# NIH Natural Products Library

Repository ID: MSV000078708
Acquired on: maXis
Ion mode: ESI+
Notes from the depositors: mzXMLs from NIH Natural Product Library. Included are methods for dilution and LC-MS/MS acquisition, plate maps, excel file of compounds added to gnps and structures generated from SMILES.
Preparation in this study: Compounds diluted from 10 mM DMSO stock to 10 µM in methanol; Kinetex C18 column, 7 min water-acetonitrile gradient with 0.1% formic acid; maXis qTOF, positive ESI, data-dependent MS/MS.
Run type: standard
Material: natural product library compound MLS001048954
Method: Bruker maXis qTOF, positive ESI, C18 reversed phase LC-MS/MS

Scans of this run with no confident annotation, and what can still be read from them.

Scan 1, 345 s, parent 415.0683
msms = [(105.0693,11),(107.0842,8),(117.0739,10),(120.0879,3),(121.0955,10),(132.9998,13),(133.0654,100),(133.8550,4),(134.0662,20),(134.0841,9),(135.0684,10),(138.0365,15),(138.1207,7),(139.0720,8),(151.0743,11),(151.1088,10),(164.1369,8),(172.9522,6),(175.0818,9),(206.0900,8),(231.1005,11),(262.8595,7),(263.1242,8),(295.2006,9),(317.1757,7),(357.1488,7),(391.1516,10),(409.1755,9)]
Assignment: Tentatively Cc1ccc(C(=O)CC(Sc2ccc(Cl)cc2)c2ccc(Cl)cc2)cc1C (C23H20Cl2OS, [M+H]+). This scan alone may not settle the call. (p = 0.50).
Annotated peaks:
105.0693 C8H9+
107.0842 C8H11+
117.0739 C6H13S+
133.0654 C9H9O+
Candidates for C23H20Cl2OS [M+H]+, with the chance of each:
0.50 Cc1ccc(C(=O)CC(Sc2ccc(Cl)cc2)c2ccc(Cl)cc2)cc1C
0.50 none of these

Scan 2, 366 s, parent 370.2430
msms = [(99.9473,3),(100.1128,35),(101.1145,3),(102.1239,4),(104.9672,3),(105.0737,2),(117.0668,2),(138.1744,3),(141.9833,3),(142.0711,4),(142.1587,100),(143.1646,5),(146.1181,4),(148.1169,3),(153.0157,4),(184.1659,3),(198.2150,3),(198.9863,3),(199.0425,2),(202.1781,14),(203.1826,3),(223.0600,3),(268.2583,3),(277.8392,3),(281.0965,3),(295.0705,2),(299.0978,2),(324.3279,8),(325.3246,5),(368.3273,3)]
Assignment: Small ions: 142.1587 C9H20N+, 100.1128 C6H14N+.

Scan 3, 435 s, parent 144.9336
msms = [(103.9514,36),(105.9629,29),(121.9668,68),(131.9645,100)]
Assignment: Likely inorganic or metal-containing ion. (p = 0.80)

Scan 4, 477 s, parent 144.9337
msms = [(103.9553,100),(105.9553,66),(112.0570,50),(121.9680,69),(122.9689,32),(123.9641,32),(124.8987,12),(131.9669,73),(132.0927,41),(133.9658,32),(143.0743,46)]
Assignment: Likely inorganic or metal-containing ion. (p = 0.80)

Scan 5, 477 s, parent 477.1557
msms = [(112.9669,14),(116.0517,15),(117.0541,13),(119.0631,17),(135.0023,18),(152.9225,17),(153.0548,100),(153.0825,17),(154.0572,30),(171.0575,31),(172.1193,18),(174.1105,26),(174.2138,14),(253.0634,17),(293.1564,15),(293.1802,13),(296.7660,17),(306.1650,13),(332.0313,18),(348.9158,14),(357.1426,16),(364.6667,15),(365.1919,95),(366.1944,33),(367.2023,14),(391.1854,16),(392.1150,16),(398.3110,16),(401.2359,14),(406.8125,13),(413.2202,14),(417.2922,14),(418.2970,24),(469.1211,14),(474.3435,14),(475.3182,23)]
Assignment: Mass differences fit C12H20O10 to 153.0548. Small ions: 117.0541 C5H9O3+.

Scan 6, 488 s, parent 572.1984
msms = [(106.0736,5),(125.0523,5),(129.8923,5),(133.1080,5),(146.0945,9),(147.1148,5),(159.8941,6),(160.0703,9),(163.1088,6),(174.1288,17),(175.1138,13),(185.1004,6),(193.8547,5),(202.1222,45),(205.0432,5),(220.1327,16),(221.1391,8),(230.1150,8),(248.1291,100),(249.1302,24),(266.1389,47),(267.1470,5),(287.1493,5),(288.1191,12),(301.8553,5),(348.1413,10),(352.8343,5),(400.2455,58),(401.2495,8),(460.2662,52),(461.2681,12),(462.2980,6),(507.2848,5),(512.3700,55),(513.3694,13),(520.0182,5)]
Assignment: Ion formula probably C25H34NO14+. This scan alone may not settle the call. (p = 0.68).
Annotated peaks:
174.1288 C12H16N+
175.1138 C12H15O+
202.1222 C13H16NO+
220.1327 C13H18NO2+
221.1391 C10H21O5+
248.1291 C14H18NO3+
266.1389 C14H20NO4+
287.1493 C14H23O6+

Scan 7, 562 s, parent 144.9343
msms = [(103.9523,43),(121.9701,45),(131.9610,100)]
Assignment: Likely inorganic or metal-containing ion. (p = 0.80)
